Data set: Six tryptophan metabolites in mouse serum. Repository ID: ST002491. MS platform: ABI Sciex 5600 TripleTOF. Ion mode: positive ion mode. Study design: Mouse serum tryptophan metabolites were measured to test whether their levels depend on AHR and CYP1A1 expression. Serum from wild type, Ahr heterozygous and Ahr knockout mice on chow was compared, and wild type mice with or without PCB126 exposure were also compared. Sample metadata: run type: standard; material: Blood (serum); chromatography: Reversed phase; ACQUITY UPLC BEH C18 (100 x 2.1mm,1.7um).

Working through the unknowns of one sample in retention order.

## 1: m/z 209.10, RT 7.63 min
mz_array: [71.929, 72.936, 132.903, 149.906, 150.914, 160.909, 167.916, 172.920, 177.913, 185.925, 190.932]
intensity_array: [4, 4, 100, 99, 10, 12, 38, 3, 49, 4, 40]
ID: Likely inorganic or metal-containing ion.

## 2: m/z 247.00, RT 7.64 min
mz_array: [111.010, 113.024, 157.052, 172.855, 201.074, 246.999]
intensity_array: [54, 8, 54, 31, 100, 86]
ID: Likely inorganic or metal-containing ion. This scan alone may not settle the call.

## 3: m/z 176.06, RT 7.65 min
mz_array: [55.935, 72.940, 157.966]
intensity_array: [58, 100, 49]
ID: Likely inorganic or metal-containing ion. This scan alone may not settle the call.
